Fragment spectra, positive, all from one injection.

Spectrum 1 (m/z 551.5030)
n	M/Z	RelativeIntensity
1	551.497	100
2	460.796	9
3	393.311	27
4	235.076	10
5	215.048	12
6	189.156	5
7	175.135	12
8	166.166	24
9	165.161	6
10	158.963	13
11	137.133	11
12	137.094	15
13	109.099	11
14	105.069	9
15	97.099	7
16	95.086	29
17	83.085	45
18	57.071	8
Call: By mass alone: 137.133 C10H17+, 95.086 C7H11+, 83.085 C6H11+, 57.071 C4H9+.

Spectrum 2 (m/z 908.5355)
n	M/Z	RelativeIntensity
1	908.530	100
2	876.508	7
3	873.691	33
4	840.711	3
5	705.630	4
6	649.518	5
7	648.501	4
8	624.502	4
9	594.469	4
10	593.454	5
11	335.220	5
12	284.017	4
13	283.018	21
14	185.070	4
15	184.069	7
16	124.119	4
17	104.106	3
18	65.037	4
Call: Precursor loses CH4O to 876.508. By mass alone: 104.106 C5H14NO+.

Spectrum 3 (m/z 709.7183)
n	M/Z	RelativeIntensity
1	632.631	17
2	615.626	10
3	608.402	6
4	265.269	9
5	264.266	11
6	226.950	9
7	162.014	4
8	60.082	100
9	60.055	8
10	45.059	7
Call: Candidate ion formulas, none certain: C45H93N2O3+ 0.20. By mass alone: 60.082 C3H10N+.

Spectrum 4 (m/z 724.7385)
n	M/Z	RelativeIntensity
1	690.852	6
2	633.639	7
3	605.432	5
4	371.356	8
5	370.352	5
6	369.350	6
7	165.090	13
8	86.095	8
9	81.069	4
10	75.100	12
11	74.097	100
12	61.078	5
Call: Candidate ion formulas, none certain: C50H94NO+ 0.22. By mass alone: 86.095 C5H12N+, 74.097 C4H12N+.

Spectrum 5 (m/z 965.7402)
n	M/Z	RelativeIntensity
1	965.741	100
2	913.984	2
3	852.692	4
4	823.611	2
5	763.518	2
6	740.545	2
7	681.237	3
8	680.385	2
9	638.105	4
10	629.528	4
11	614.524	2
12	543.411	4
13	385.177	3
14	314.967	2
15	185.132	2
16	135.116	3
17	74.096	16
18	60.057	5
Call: By mass alone: 135.116 C10H15+, 74.096 C4H12N+.

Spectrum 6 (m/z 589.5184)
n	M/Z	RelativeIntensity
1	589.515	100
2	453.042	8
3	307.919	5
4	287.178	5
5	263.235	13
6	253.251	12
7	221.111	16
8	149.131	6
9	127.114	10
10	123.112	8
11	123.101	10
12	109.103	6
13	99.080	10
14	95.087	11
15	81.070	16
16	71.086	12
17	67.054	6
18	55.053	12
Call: Ion formula probably C38H69O4+.

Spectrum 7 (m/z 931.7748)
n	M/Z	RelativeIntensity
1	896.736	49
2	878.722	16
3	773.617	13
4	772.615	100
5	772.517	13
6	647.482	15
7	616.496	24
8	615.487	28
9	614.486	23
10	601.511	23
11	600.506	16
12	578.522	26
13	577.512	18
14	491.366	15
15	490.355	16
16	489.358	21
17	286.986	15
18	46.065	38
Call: Precursor loses H2O + NH3 to 896.736. By mass alone: 46.065 C2H8N+.

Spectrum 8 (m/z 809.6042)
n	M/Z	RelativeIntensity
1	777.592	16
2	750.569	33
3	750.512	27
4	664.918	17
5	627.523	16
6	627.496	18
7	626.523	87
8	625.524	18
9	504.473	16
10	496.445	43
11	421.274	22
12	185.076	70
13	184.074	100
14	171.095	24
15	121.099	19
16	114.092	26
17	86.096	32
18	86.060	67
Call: A weak lead: PC 34:1;O2, C42H82NO10P, [M+NH4]+. A better scan would help confirm this. Estimated probability 0.67.
Peak formulas, by exact mass: 750.569 C40H81NO9P+; 626.523 C37H73NO4P+; 625.524 C33H74N2O6P+; 504.473 C33H62NO2+; 185.076 C4H13N2O6+; 114.092 C6H12NO+; 86.096 C5H12N+; 86.060 C4H8NO+

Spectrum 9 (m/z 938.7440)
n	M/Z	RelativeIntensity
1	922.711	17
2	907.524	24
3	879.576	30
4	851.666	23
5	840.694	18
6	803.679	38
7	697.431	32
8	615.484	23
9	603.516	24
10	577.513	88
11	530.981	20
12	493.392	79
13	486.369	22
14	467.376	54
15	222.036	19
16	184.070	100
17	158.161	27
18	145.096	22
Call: By mass alone: 145.096 C6H13N2O2+.

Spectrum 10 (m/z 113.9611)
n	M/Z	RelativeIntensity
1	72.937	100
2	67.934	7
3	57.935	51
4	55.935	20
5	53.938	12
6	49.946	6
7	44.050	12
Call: Likely inorganic or metal-containing ion. Estimated probability 0.80.

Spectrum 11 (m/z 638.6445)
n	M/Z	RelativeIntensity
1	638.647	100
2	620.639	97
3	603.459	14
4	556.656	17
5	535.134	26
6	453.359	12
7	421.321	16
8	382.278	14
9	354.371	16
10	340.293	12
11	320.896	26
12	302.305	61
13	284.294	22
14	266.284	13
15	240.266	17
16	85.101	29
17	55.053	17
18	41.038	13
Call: Composition C41H84NO3+; not identified further.

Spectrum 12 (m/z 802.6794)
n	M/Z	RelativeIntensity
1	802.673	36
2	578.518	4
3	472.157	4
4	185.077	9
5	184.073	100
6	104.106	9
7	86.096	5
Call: By mass alone: 104.106 C5H14NO+, 86.096 C5H12N+.

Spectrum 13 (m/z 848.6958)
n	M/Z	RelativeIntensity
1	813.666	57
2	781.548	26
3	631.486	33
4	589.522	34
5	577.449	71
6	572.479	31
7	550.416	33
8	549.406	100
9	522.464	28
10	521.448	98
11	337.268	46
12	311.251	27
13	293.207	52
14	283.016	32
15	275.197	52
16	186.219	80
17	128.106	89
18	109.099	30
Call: No annotation.

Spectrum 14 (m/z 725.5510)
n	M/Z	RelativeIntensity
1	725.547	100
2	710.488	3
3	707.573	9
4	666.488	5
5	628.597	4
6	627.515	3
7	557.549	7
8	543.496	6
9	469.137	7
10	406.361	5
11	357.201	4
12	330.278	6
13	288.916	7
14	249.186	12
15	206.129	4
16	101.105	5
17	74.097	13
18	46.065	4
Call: By mass alone: 74.097 C4H12N+, 46.065 C2H8N+.

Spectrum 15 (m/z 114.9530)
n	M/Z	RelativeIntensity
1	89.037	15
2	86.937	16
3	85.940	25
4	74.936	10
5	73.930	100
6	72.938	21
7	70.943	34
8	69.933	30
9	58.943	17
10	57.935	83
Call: Likely inorganic or metal-containing ion. Estimated probability 0.80.

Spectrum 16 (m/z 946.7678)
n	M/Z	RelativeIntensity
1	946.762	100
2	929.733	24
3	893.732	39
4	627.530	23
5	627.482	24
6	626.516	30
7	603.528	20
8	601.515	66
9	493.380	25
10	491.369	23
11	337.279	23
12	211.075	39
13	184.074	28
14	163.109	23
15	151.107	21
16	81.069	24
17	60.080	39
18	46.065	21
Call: By mass alone: 151.107 C5H15N2O3+, 60.080 C3H10N+, 46.065 C2H8N+.

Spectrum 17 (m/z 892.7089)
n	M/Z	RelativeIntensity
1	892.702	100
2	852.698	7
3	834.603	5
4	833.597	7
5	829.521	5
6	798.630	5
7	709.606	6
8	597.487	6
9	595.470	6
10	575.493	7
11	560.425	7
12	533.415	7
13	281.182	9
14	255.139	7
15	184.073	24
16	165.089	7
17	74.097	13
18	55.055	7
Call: By mass alone: 74.097 C4H12N+, 55.055 C4H7+.

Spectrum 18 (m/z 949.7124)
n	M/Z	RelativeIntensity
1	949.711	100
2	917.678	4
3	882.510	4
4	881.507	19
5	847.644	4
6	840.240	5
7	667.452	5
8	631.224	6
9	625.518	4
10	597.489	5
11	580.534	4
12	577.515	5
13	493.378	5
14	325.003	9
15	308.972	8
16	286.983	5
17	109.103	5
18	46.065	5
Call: By mass alone: 46.065 C2H8N+.

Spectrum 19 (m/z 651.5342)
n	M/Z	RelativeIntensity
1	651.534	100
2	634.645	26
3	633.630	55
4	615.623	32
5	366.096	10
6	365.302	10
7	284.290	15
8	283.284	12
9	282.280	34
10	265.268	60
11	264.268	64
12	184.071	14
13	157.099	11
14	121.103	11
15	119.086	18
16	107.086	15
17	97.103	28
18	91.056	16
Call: By mass alone: 119.086 C9H11+, 107.086 C8H11+.

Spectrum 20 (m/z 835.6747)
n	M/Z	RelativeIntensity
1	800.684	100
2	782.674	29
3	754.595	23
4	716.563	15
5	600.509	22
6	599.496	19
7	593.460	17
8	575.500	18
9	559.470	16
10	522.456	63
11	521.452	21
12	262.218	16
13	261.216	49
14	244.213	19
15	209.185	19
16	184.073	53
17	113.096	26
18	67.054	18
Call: By mass alone: 67.054 C5H7+.

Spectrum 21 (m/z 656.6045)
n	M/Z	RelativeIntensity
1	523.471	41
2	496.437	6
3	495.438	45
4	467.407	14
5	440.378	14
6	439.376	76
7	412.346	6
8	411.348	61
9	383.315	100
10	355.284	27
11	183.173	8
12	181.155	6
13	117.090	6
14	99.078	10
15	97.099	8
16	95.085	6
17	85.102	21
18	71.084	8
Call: By mass alone: 85.102 C6H13+, 71.084 C5H11+.

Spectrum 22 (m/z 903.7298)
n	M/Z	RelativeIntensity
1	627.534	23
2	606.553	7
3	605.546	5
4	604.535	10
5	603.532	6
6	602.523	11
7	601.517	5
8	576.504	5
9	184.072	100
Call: Ion formula probably C54H100N2O6P+. Estimated probability 0.57.
Peak formulas, by exact mass: 184.072 C5H15NO4P+

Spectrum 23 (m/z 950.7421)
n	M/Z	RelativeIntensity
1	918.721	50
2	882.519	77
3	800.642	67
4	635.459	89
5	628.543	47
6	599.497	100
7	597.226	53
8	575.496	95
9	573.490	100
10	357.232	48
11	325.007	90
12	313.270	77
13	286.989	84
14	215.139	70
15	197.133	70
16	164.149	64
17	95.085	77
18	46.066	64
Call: By mass alone: 95.085 C7H11+, 46.066 C2H8N+.

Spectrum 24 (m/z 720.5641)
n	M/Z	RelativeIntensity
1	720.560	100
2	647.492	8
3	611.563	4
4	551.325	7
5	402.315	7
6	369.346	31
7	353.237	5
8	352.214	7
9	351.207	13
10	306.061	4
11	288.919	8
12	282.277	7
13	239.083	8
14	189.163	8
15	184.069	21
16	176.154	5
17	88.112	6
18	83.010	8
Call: By mass alone: 88.112 C5H14N+.

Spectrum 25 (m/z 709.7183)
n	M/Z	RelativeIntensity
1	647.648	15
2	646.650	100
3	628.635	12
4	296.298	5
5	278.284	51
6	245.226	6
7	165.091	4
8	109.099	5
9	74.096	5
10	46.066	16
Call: A weak lead: Cer 45:1;O2, C45H89NO3, [M+NH4]+. Estimated probability 0.57.
Peak formulas, by exact mass: 647.648 C42H83N2O2+; 646.650 C43H84NO2+; 628.635 C43H82NO+; 278.284 C19H36N+; 245.226 C18H29+; 165.091 C10H13O2+; 74.096 C4H12N+; 46.066 C2H8N+

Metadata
Organism: Homo sapiens
Acquired on: 6545 Q-TOF LC/MS
Study: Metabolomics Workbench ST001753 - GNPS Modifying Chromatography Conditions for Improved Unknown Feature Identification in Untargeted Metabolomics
Keywords: GNPS
